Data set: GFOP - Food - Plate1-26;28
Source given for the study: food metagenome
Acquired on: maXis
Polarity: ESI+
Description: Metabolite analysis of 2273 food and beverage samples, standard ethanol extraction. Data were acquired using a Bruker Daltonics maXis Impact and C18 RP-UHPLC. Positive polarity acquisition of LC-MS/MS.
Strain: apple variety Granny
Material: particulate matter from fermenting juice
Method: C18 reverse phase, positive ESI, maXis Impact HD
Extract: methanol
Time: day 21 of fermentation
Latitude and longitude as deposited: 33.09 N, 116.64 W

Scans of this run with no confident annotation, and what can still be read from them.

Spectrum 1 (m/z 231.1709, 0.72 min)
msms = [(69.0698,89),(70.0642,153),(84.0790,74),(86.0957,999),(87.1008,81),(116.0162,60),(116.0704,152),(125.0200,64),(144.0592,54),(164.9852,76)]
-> Likely formula C11H22N2O3 ([M+H]+, ion C11H23N2O3+). Likely class: Carboxylic acids and derivatives. This scan alone may not settle the call.
Peak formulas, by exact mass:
69.0698 = C5H9+
86.0957 = C5H12N+
116.0704 = C5H10NO2+

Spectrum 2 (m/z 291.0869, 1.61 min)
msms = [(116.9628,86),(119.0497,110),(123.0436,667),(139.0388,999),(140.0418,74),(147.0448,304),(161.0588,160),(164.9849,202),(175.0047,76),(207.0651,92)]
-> No annotation.

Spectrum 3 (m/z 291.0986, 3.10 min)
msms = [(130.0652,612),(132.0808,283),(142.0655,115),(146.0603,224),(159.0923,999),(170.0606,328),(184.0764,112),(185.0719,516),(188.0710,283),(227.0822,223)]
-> [M+H]+ of C14H14N2O5; best candidate, uncertain: Malonyltryptophan, O=C(O)CC(=O)NC(Cc1c[nH]c2ccccc12)C(=O)O. Likely class: Carboxylic acids and derivatives.
Possible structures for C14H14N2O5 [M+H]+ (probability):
0.67 Malonyltryptophan, O=C(O)CC(=O)NC(Cc1c[nH]c2ccccc12)C(=O)O
0.33 something else
Peak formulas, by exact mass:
130.0652 = C9H8N+
132.0808 = C9H10N+
142.0655 = C10H8N+
146.0603 = C9H8NO+
159.0923 = C10H11N2+
170.0606 = C11H8NO+
184.0764 = C12H10NO+
185.0719 = C11H9N2O+
188.0710 = C11H10NO2+
227.0822 = C13H11N2O2+ (loss of CH2O2 + H2O)

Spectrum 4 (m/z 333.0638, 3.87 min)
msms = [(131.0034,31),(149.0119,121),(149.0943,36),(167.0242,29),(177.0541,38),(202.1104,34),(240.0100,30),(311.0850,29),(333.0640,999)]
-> [M+Na]+ of C12H14N4O4S, probably Sulfadimethoxine, COc1cc(NS(=O)(=O)c2ccc(N)cc2)nc(OC)n1. This ion alone may not settle the call.
Peak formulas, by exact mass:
177.0541 = C10H9O3+
240.0100 = C11H7NNaO2S+ (loss of CH7N3O2)
333.0640 = C12H14N4NaO4S+ precursor

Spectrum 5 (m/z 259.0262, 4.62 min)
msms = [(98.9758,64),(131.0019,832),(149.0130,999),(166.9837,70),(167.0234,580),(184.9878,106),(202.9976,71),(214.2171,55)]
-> Reads as metal adduct ion.

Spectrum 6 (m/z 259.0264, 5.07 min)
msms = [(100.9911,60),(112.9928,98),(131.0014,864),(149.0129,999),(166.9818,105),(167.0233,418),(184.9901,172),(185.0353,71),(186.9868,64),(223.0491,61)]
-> Reads as metal adduct ion.

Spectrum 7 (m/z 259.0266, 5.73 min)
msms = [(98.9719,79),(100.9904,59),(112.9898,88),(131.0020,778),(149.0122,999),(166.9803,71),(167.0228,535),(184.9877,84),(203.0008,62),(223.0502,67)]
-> Reads as metal adduct ion.

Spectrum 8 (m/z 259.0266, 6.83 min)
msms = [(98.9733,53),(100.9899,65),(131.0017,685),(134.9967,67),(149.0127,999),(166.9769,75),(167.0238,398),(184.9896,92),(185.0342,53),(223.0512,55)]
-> Reads as metal adduct ion.

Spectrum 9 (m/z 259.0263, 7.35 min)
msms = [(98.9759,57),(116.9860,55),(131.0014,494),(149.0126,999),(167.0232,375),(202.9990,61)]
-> Reads as metal adduct ion.

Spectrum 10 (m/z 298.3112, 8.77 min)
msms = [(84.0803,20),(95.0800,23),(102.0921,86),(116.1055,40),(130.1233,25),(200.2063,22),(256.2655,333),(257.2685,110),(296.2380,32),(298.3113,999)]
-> The ion is C19H40NO+. This scan alone may not settle the call.

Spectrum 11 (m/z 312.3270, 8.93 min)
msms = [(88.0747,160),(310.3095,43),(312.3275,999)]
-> The ion is C20H42NO+. This scan alone may not settle the call.

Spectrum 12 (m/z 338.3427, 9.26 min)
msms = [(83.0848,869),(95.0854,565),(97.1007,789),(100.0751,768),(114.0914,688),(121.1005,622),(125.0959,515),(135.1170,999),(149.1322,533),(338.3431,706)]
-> Likely formula C22H43NO ([M+H]+, ion C22H44NO+).
Peak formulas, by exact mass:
83.0848 = C6H11+
95.0854 = C7H11+
97.1007 = C7H13+
100.0751 = C5H10NO+
114.0914 = C6H12NO+
121.1005 = C9H13+
125.0959 = C8H13O+
135.1170 = C10H15+
149.1322 = C11H17+
338.3431 = C22H44NO+ precursor
